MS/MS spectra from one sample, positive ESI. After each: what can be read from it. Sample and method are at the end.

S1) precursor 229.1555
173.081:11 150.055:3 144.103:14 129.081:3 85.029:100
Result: Likely formula C11H20N2O3 ([M+H]+, ion C11H21N2O3+). A better scan would help confirm this. Estimated probability 0.82. tR 39 s.
Fragment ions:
  85.029: C4H5O2+
  144.103: C7H14NO2+ loss of C4H7NO

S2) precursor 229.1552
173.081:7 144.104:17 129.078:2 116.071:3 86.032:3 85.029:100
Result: Likely formula C11H20N2O3 ([M+H]+, ion C11H21N2O3+). A better scan would help confirm this. Estimated probability 0.83. tR 42 s.
Fragment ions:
  85.029: C4H5O2+

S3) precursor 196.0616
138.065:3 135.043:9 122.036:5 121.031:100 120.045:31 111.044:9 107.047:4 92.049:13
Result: Best ion formula, uncertain: C9H10NO4+. A better scan would help confirm this. Much of the strong signal is not assigned to this ion. tR 45 s.

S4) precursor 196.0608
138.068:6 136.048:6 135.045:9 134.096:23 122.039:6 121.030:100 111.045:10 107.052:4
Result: The ion is C9H10NO4+. A better scan would help confirm this. Much of the strong signal is not assigned to this ion. tR 55 s.

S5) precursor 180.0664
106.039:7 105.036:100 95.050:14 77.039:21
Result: The ion is C9H10NO3+. A better scan would help confirm this. Much of the strong signal is not assigned to this ion. tR 83 s.

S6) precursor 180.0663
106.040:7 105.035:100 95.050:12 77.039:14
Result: The ion is C9H10NO3+. A better scan would help confirm this. Much of the strong signal is not assigned to this ion. tR 84 s.

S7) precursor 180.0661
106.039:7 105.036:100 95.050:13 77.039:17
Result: The ion is C9H10NO3+. A better scan would help confirm this. Much of the strong signal is not assigned to this ion. tR 94 s.

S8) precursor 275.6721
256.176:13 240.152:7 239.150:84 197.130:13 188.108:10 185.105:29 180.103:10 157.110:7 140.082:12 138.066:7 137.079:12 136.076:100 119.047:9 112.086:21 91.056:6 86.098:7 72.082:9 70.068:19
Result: Fragments with one fitting formula: 72.082 C4H10N+. tR 188 s.

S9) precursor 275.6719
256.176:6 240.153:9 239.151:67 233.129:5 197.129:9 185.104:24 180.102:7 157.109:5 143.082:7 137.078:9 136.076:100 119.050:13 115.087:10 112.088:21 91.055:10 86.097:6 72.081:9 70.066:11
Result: Fragments with one fitting formula: 72.081 C4H10N+, 70.066 C4H8N+. tR 192 s.

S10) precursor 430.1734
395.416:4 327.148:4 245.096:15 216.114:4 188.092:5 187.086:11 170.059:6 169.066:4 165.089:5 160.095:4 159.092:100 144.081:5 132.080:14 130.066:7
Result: Fragments with one fitting formula: 144.081 C10H10N+, 130.066 C9H8N+. tR 197 s.

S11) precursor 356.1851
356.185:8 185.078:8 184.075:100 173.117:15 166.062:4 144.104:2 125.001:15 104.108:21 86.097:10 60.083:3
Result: Probably LPC 6:0, C14H30NO7P, as [M+H]+. Estimated probability 0.75. tR 201 s.
Fragment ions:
  86.097: C5H12N+
  104.108: C5H14NO+
  125.001: C2H6O4P+
  173.117: C9H17O3+
  356.185: precursor

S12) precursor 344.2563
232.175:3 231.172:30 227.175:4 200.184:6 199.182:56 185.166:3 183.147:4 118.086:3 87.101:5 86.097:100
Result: [M+H]+ of C17H33N3O4; a weak lead is Leu-Ile-Val, CCC(C)C(NC(=O)C(N)CC(C)C)C(=O)NC(C(=O)O)C(C)C or something close to it. Estimated probability 0.52. tR 213 s.
Fragment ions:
  86.097: C5H12N+
  199.182: C11H23N2O+
  227.175: C12H23N2O2+
  231.172: C11H23N2O3+
Candidates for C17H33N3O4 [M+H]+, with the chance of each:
  Ile-Ile-Val, CCC(C)C(N)C(=O)NC(C(=O)NC(C(=O)O)C(C)C)C(C)CC: 0.18
  Leu-Ile-Val, CCC(C)C(NC(=O)C(N)CC(C)C)C(=O)NC(C(=O)O)C(C)C: 0.07
  Ile-Leu-Val, CCC(C)C(N)C(=O)NC(CC(C)C)C(=O)NC(C(=O)O)C(C)C: 0.07
  Leu-Leu-Val, CC(C)CC(N)C(=O)NC(CC(C)C)C(=O)NC(C(=O)O)C(C)C: 0.05
  none of these: 0.63

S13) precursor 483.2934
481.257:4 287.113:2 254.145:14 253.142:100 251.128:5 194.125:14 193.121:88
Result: Best ion formula, uncertain: C24H44NaO8+. Estimated probability 0.75. tR 220 s.
Fragment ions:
  193.121: C10H18NaO2+
  253.142: C12H22NaO4+

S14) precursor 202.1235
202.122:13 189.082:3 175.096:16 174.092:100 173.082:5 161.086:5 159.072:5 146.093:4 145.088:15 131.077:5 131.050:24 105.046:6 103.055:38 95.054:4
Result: Best ion formula, uncertain: C13H16NO+. Estimated probability 0.81. tR 227 s.
Fragment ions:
  103.055: C8H7+ loss of C5H9NO
  131.050: C9H7O+ loss of C4H9N
  174.092: C11H12NO+ loss of C2H4
  202.122: precursor

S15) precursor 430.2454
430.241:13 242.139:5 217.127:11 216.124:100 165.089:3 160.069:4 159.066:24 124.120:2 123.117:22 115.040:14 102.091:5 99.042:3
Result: Likely COC(=O)CCC(=O)OCCN1C(C)(C)CC(OC(=O)CCC(=O)OC)CC1(C)C (C21H35NO8, [M+H]+). Estimated probability 0.78. tR 234 s.
Fragment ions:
  102.091: C5H12NO+
  115.040: C5H7O3+ (*C(=O)CCC(=O)OC)
  123.117: C9H15+
  159.066: C7H11O4+ (*CCOC(=O)CCC(=O)OC)
  216.124: C10H18NO4+
  242.139: C12H20NO4+
  430.241: precursor
Candidates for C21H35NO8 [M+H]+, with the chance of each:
  COC(=O)CCC(=O)OCCN1C(C)(C)CC(OC(=O)CCC(=O)OC)CC1(C)C: 0.78
  none of these: 0.22

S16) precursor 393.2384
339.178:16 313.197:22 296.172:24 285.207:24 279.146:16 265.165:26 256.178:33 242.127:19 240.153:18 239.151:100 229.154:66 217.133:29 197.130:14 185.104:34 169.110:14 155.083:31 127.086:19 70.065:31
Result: Fragments with one fitting formula: 70.065 C4H8N+. Commonly read as 70.065 (proline immonium), though other structures fit. tR 241 s.

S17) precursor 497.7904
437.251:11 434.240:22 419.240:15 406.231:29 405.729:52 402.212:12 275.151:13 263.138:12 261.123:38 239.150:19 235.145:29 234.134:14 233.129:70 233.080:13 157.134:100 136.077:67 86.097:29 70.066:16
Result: Fragments with one fitting formula: 86.097 C5H12N+, 70.066 C4H8N+. Commonly read as 86.097 (leucine or isoleucine immonium), 70.066 (proline immonium), though other structures fit. tR 251 s.

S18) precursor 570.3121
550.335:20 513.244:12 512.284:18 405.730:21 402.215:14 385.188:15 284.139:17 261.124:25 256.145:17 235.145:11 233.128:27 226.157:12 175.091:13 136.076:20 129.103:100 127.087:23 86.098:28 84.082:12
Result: Fragments with one fitting formula: 86.098 C5H12N+, 84.082 C5H10N+. Commonly read as 86.098 (leucine or isoleucine immonium), though other structures fit. tR 254 s.

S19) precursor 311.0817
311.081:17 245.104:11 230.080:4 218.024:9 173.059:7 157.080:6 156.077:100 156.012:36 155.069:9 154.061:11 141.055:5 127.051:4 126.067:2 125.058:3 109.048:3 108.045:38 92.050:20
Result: Likely Sulfadimethoxine, COc1cc(NS(=O)(=O)c2ccc(N)cc2)nc(OC)n1 (C12H14N4O4S, [M+H]+). Class: Benzene and substituted derivatives. Estimated probability 0.79. tR 262 s.
Fragment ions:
  92.050: C6H6N+ (*c1ccc(N)cc1)
  108.045: C6H6NO+
  127.051: C5H7N2O2+
  141.055: C7H9O3+
  154.061: C6H8N3O2+ (*Nc1cc(OC)nc(OC)n1)
  156.012: C6H6NO2S+ (*S(=O)(=O)c1ccc(N)cc1)
  156.077: C6H10N3O2+ (*Nc1cc(OC)nc(OC)n1)
  218.024: C6H8N3O4S+ (*S(=O)(=O)Nc1cc(OC)nc(OC)n1)
  245.104: C12H13N4O2+ loss of H2O2S
  311.081: precursor
Candidates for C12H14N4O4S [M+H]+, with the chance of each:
  Sulfadimethoxine, COc1cc(NS(=O)(=O)c2ccc(N)cc2)nc(OC)n1: 0.79
  sulphamoprine, COc1cc(OC)nc(NS(=O)(=O)c2ccc(N)cc2)n1: 0.09
  Sulfadoxine, COc1ncnc(NS(=O)(=O)c2ccc(N)cc2)c1OC: 0.05
  none of these: 0.07

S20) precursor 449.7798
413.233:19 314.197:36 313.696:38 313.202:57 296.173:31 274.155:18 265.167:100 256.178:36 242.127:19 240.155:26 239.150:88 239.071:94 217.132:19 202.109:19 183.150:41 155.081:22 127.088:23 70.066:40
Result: Fragments with one fitting formula: 127.088 C6H11N2O+, 70.066 C4H8N+. Commonly read as 70.066 (proline immonium), though other structures fit. tR 263 s.

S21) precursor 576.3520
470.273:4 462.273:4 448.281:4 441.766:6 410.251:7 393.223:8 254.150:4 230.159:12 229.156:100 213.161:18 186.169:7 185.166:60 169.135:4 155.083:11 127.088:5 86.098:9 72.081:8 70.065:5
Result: Best ion formula, uncertain: C28H46N7O6+. This spectrum alone may not be enough to confirm it. Estimated probability 0.66. tR 264 s.
Fragment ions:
  70.065: C4H8N+
  72.081: C4H10N+
  127.088: C6H11N2O+
  155.083: C7H11N2O2+
  185.166: C10H21N2O+
  213.161: C11H21N2O2+
  229.156: C11H21N2O3+
  254.150: C12H20N3O3+
  393.223: C18H29N6O4+
  410.251: C18H32N7O4+
  462.273: C23H36N5O5+

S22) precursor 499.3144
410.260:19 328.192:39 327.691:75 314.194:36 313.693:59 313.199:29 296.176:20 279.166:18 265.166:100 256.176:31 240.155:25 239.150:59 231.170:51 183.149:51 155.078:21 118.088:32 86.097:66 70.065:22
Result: Fragments with one fitting formula: 118.088 C5H12NO2+, 86.097 C5H12N+, 70.065 C4H8N+. Commonly read as 86.097 (leucine or isoleucine immonium), 70.065 (proline immonium), though other structures fit. tR 272 s.

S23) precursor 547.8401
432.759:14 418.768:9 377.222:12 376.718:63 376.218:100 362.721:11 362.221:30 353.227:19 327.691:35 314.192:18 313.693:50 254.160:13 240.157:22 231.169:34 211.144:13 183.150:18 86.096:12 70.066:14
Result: Fragments with one fitting formula: 86.096 C5H12N+, 70.066 C4H8N+. tR 275 s.

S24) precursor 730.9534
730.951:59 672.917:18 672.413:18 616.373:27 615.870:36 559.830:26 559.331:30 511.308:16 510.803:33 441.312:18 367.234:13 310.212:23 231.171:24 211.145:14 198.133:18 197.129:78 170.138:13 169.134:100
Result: Unassigned. tR 294 s.

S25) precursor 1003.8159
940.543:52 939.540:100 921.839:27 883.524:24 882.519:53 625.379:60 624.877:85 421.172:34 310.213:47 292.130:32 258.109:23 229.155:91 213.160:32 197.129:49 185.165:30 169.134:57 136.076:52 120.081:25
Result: Fragments with one fitting formula: 120.081 C8H10N+. Commonly read as 120.081 (phenylalanine immonium), though other structures fit. tR 304 s.

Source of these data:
Source given for the study: food metagenome
Instrument: maXis
Run details: extract: ethanol-water (19:1); method: C18 reverse phase UHPLC, ESI positive, Bruker maXis impact HD; food category: beverage_nonalcoholic; setting: solid material, frozen; material: beverage
Data set: GFOP - Food - Beverage - Data set 1
